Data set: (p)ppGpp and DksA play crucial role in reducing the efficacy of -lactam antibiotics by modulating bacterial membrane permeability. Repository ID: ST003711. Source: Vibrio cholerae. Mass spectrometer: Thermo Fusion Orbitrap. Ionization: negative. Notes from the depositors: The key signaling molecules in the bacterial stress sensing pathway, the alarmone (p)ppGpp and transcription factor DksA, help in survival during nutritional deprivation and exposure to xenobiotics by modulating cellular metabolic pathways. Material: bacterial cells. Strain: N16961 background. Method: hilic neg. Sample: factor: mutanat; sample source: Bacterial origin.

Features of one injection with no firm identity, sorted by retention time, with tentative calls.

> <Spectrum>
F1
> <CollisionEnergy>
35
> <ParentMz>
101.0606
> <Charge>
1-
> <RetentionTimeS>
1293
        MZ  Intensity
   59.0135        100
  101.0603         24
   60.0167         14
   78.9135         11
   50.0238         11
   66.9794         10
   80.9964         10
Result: Mass differences fit C3H6 to 59.0135. C5H9O2-; most likely C5H10O2 as [M-H]-. No structure assigned. This scan alone may not settle the call.

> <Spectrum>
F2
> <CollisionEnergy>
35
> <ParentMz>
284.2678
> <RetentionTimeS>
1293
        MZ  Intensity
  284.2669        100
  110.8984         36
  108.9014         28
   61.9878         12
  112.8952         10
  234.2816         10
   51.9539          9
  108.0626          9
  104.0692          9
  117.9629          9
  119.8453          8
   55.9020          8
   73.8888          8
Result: The ion is C18H35O2-. What was isolated is the M+1 isotope of that ion.

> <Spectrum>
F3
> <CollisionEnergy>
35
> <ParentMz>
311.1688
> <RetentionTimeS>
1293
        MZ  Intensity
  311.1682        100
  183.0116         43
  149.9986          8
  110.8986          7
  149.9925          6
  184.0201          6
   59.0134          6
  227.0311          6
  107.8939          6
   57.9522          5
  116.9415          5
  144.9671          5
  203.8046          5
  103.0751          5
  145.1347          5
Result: C17H27O3S-; most likely C17H28O3S as [M-H]-. No structure assigned. Class: Benzene and substituted derivatives. This scan alone may not settle the call.
Ranked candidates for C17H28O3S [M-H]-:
4-undecan-3-ylbenzenesulfonic acid, CCCCCCCCC(CC)c1ccc(S(=O)(=O)O)cc1 (12%)
4-undecan-6-ylbenzenesulfonic acid, CCCCCC(CCCCC)c1ccc(S(=O)(=O)O)cc1 (10%)
C11-LAS, CCCCCCC(CCCC)c1ccc(S(=O)(=O)O)cc1 (6%)
4-undecan-2-ylbenzenesulfonic acid, CCCCCCCCCC(C)c1ccc(S(=O)(=O)O)cc1 (6%)
not listed (66%)

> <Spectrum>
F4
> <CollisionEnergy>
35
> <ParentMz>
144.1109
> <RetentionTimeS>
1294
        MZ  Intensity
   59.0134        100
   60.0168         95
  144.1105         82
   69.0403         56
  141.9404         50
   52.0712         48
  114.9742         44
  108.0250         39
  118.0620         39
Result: The ion is C8H15O2-. What was isolated is the M+1 isotope of that ion.

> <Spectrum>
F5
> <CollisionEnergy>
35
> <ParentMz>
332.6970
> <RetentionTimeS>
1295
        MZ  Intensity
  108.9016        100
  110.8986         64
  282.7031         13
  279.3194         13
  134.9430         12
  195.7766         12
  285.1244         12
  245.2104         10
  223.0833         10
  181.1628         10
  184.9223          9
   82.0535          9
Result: Reads as inorganic or metal-containing ion.

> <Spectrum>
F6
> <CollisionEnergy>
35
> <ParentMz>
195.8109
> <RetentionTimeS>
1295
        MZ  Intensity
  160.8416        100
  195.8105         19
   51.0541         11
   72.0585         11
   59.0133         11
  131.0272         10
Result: Reads as inorganic or metal-containing ion. This scan alone may not settle the call.

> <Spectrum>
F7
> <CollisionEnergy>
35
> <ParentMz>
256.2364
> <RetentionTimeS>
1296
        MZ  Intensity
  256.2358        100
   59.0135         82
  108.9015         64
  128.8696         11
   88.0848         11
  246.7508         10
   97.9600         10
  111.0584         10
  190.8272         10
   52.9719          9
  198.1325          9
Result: The ion is C16H31O2-. What was isolated is the M+1 isotope of that ion.

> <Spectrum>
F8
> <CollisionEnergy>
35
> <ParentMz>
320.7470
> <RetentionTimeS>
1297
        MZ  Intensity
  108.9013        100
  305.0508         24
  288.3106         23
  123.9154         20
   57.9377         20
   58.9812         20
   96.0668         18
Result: Reads as inorganic or metal-containing ion.

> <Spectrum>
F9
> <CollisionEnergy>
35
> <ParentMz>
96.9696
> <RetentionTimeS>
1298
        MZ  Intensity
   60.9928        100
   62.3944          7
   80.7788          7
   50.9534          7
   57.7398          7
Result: Mass differences fit HCl to 60.9928. Tentative composition CH2ClO3-. This scan alone may not settle the call.
Ranked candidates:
Carbonic acid, O=C(O)O as [M+Cl]- (20%)
chloromethanetriol, OC(O)(O)Cl as [M-H]- (6%)
not listed (74%)

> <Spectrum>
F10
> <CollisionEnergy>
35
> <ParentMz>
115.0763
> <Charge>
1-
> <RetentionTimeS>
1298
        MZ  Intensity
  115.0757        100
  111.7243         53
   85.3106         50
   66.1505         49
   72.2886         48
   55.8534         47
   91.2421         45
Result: Tentative composition C6H11O2-. This scan alone may not settle the call. Some main peaks are unassigned, so the spectrum may be mixed.

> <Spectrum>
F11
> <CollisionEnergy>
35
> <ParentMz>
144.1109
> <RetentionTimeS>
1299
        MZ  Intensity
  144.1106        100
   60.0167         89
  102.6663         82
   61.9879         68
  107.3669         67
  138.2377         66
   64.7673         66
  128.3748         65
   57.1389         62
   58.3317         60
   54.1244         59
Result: Tentative composition C8H15O2-. What was isolated is the M+1 isotope of that ion.

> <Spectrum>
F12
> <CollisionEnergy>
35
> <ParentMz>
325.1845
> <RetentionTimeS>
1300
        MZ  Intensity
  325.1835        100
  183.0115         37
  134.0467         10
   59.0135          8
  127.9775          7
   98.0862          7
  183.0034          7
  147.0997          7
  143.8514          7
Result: C18H29O3S-; most likely C18H30O3S as [M-H]-. No structure assigned. Class: Benzene and substituted derivatives. This scan alone may not settle the call.
Ranked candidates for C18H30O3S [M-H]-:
3-dodecan-3-ylbenzenesulfonic acid, CCCCCCCCCC(CC)c1cccc(S(=O)(=O)O)c1 (14%)
4-dodecan-3-ylbenzenesulfonic acid, CCCCCCCCCC(CC)c1ccc(S(=O)(=O)O)cc1 (11%)
CCCCCCCCCCC(C)c1cccc(S(=O)(=O)O)c1 (in silico) (6%)
4-dodecan-2-ylbenzenesulfonic acid, CCCCCCCCCCC(C)c1ccc(S(=O)(=O)O)cc1 (3%)
not listed (66%)

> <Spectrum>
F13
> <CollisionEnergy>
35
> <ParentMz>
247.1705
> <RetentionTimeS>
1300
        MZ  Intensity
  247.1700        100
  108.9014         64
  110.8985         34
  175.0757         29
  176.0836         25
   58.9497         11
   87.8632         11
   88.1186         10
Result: Tentative composition C16H23O2-.

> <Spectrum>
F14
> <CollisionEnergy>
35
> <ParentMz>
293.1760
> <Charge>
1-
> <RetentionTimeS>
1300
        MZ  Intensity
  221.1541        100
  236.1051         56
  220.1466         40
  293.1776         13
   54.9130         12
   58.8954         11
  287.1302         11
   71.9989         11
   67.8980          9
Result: Ranked ion formulas (unconfirmed): C17H25O4- 0.85. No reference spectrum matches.

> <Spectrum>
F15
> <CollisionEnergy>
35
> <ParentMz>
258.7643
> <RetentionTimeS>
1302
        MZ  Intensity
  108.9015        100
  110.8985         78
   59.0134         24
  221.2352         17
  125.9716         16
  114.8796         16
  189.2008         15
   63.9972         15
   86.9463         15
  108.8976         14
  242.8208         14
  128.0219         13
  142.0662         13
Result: Reads as inorganic or metal-containing ion.

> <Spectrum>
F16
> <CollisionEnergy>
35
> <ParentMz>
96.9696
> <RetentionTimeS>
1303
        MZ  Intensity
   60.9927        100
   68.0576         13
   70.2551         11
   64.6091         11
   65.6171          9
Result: Mass differences fit HCl to 60.9927. Tentative composition CH2ClO3-. This scan alone may not settle the call.
Ranked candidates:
Carbonic acid, O=C(O)O as [M+Cl]- (20%)
chloromethanetriol, OC(O)(O)Cl as [M-H]- (5%)
not listed (75%)

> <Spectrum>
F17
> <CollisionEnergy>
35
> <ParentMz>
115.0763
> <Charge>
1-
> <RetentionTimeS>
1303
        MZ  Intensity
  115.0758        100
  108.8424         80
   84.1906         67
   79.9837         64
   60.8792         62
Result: Tentative composition C6H11O2-. This scan alone may not settle the call. Some main peaks are unassigned, so the spectrum may be mixed.

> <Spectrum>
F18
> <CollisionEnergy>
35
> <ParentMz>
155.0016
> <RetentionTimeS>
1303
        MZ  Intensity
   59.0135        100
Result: Tentative composition C3H7O5S-. The call may need more than this one scan.
Ranked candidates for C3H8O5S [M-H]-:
LLQ, O=S(=O)(O)CC(O)CO (45%)
2,2-dihydroxypropane-1-sulfonic acid, CC(O)(O)CS(=O)(=O)O (3%)
not listed (52%)

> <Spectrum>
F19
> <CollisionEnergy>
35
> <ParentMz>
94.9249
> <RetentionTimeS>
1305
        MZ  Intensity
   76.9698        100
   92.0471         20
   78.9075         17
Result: Reads as inorganic or metal-containing ion. This scan alone may not settle the call.

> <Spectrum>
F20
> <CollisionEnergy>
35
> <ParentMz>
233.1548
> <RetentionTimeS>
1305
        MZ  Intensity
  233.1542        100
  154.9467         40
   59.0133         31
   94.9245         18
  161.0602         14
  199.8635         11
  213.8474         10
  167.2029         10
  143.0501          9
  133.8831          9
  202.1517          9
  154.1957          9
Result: Tentative composition C15H21O2-.

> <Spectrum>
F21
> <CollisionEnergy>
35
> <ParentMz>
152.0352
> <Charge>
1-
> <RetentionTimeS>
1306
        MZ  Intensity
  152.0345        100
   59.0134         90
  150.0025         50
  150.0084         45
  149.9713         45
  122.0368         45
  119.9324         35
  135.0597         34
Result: C7H6NO3-; most likely C7H7NO3 as [M-H]-. No structure assigned.

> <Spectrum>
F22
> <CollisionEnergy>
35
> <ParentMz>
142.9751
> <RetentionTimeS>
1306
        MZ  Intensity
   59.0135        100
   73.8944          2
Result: Tentative composition C2H4ClO5-. This ion alone may not settle the call. The spectrum may be mixed.

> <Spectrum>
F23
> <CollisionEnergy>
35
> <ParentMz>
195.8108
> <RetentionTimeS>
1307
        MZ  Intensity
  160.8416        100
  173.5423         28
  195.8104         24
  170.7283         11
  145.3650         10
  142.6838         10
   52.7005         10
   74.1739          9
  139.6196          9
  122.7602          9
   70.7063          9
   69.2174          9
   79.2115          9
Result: Reads as inorganic or metal-containing ion. This scan alone may not settle the call.

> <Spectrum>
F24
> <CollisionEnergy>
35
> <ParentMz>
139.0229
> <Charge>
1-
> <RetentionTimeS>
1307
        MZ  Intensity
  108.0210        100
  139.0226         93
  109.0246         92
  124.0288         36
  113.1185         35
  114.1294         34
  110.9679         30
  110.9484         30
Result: The ion is C6H4NO3-. What was isolated is the M+1 isotope of that ion.

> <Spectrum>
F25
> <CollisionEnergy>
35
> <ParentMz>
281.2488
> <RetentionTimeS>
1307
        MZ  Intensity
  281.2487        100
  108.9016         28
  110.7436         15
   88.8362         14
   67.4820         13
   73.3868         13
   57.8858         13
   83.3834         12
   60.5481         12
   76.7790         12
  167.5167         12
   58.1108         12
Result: The ion is C18H33O2-. This scan alone may not settle the call. Some main peaks are unassigned, so the spectrum may be mixed.
